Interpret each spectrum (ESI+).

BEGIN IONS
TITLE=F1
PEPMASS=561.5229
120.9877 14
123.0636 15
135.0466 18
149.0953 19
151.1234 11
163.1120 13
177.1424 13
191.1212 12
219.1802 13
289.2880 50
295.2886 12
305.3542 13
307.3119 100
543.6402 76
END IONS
Small ions: 163.1120 C11H15O+, 151.1234 C9H15N2+. Formula: undetermined. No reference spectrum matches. RT = 71.8 min

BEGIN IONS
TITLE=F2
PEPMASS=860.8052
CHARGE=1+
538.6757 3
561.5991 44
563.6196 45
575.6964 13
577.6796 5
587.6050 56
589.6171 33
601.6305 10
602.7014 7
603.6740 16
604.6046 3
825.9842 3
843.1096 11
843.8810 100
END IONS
Best ion formula, uncertain: C55H106NO5+. This scan alone may not settle the call. RT = 71.8 min

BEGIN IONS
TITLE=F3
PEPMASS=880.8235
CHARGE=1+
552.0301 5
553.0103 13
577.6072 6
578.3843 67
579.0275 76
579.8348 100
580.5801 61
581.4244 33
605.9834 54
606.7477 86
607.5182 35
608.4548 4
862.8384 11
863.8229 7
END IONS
Best ion formula, uncertain: C55H108NO6+. What was isolated is the M+2 isotope of that ion. RT = 71.8 min

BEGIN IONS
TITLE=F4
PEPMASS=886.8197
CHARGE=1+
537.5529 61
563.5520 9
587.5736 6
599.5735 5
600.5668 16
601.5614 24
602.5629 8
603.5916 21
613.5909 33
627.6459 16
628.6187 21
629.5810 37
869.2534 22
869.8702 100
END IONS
Best ion formula, uncertain: C57H108NO5+. This scan alone may not settle the call. RT = 72.1 min

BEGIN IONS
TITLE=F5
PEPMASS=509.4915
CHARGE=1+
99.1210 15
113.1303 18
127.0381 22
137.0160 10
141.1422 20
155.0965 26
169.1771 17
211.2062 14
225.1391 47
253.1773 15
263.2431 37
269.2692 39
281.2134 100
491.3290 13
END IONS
Best ion formula, uncertain: C33H65O3+. This scan alone may not settle the call. Much of the strong signal is not assigned to this ion. RT = 71.7 min

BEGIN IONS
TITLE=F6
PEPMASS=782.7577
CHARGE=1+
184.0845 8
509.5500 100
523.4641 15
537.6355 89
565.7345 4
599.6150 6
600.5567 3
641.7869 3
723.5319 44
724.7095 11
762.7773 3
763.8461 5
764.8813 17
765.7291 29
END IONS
Best ion formula, uncertain: C49H100NO5+. RT = 71.7 min

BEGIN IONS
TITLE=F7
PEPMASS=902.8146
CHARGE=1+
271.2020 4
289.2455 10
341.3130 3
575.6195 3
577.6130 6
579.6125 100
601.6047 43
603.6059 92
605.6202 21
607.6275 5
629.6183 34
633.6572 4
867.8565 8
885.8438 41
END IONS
Composition C57H108NO6+; not identified further. This scan alone may not settle the call. RT = 71.7 min

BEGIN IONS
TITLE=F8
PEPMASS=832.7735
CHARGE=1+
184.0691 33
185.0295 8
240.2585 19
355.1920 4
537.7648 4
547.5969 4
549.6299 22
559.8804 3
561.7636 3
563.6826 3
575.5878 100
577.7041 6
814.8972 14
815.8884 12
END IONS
Best ion formula, uncertain: C53H102NO5+. This scan alone may not settle the call. RT = 71.6 min

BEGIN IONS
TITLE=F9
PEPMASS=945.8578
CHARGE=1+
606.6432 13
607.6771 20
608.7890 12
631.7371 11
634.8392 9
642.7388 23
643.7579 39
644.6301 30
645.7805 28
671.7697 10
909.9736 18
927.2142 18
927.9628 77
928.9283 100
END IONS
Best ion formula, uncertain: C59H113N2O6+. This ion alone may not settle the call. RT = 71.9 min

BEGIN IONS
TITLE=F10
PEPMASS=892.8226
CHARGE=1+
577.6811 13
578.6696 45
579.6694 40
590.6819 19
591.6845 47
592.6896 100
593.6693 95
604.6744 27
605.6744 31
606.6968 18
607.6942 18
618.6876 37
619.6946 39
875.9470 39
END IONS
Best ion formula, uncertain: C56H108NO6+. What was isolated is the M+2 isotope of that ion. RT = 71.6 min

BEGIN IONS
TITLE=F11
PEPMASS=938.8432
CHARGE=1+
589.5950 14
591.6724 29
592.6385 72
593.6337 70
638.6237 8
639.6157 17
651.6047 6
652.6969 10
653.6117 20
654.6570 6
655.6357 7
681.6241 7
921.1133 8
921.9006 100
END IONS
Best ion formula, uncertain: C61H110NO5+. What was isolated is the M+2 isotope of that ion. RT = 72.1 min

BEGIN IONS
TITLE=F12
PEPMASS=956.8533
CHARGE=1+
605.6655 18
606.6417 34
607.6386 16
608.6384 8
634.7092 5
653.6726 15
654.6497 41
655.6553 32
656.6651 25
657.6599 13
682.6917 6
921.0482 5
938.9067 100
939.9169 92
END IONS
Best ion formula, uncertain: C61H112NO6+. What was isolated is the M+2 isotope of that ion. RT = 71.8 min

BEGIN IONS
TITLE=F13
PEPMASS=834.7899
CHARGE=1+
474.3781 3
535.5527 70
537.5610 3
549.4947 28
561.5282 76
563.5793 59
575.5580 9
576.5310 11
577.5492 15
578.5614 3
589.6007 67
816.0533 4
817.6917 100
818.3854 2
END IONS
Best ion formula, uncertain: C53H104NO5+. RT = 71.7 min

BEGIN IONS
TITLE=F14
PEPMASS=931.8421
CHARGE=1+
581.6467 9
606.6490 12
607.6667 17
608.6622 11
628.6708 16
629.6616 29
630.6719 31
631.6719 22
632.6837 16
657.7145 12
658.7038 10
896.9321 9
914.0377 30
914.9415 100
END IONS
Best ion formula, uncertain: C58H111N2O6+. This ion alone may not settle the call. RT = 71.6 min

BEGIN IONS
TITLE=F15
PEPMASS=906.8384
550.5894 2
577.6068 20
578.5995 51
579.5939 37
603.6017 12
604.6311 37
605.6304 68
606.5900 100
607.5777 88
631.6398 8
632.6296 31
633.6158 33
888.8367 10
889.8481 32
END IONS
Best ion formula, uncertain: C57H110NO6+. What was isolated is the M+2 isotope of that ion. RT = 71.8 min

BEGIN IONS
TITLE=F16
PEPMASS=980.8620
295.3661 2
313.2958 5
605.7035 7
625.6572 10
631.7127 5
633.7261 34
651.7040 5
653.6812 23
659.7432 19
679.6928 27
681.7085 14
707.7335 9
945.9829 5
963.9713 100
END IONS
Best ion formula, uncertain: C63H114NO6+. RT = 71.8 min

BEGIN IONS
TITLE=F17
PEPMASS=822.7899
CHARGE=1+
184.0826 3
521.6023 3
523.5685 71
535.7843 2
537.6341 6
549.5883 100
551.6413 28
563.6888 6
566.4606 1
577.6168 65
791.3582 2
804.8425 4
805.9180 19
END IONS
Best ion formula, uncertain: C52H104NO5+. RT = 72.1 min

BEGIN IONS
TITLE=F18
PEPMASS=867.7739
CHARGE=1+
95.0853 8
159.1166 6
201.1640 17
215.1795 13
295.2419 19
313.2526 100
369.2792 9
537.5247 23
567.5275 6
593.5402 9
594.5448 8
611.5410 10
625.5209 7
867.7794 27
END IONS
Small ions: 159.1166 C12H15+, 95.0853 C7H11+. Formula: undetermined. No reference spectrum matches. RT = 71.7 min

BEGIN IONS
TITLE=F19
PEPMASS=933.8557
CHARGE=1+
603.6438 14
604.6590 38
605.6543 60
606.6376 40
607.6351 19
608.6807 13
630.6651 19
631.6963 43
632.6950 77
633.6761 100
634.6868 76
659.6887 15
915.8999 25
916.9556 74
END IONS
Best ion formula, uncertain: C58H113N2O6+. This scan alone may not settle the call. (p = 0.75). RT = 72.1 min.
Assigned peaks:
m/z 634.6868 C43H88NO+
m/z 603.6438 C42H83O+

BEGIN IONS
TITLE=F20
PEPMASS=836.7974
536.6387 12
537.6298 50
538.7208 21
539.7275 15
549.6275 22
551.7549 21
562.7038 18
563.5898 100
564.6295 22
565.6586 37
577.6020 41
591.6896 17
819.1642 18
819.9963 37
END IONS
Best ion formula, uncertain: C53H104NO5+. What was isolated is the M+2 isotope of that ion. RT = 71.8 min

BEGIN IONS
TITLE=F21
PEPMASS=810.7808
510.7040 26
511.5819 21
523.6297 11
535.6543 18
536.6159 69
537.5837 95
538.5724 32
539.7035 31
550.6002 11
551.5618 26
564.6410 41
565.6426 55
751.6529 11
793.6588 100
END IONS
Best ion formula, uncertain: C51H102NO5+. What was isolated is the M+2 isotope of that ion. RT = 71.7 min

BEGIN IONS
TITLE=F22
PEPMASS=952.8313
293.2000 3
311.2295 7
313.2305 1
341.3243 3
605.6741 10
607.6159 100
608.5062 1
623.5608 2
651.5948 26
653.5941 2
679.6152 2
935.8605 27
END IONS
Best ion formula, uncertain: C61H110NO6+. (p = 0.85). RT = 71.6 min.
Assigned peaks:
m/z 607.6159 C44H79+

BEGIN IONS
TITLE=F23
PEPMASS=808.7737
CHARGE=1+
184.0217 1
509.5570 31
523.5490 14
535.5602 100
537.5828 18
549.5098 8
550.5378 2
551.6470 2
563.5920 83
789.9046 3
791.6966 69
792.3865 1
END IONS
Best ion formula, uncertain: C51H102NO5+. This scan alone may not settle the call. Much of the strong signal is not assigned to this ion. RT = 71.7 min

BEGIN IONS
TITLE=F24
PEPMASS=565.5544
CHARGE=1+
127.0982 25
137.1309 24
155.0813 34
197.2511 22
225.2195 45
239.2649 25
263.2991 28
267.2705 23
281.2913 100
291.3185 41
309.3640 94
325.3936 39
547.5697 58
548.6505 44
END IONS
Small ions: 155.0813 C7H11N2O2+. Formula: undetermined. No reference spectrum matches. RT = 72.2 min

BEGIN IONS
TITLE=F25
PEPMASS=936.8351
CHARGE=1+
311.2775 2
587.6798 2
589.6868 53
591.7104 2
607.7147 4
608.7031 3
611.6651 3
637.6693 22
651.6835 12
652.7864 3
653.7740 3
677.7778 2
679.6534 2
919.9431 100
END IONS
Best ion formula, uncertain: C61H110NO5+. This scan alone may not settle the call. RT = 71.7 min

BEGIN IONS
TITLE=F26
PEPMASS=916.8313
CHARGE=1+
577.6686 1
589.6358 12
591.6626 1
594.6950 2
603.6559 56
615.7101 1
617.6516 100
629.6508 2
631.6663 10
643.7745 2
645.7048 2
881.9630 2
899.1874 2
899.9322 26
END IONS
Best ion formula, uncertain: C58H110NO6+. This scan alone may not settle the call. RT = 71.6 min

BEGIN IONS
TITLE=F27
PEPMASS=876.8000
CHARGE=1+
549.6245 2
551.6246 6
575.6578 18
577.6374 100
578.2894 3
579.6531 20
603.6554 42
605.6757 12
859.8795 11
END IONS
Composition C55H106NO6+; not identified further. This scan alone may not settle the call. RT = 71.6 min

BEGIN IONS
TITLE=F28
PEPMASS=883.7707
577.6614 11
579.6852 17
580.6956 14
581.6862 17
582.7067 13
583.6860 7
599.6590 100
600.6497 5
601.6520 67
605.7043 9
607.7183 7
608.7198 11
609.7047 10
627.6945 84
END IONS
Composition C55H104NaO6+; not identified further. This scan alone may not settle the call. RT = 72.0 min

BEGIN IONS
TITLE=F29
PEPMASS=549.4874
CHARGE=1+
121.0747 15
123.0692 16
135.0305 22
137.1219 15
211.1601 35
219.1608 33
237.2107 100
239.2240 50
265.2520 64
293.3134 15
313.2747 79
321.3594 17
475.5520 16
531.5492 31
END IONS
Best ion formula, uncertain: C35H65O4+. RT = 71.8 min

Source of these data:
Organism or sample type: Homo sapiens
MS platform: LTQ Orbitrap Velos
Sample: treatment: MERS-CoV delta4b mutant infection; method: lipidomics, positive mode; material: Calu-3 2B4 cells; time: 12 hours
Study: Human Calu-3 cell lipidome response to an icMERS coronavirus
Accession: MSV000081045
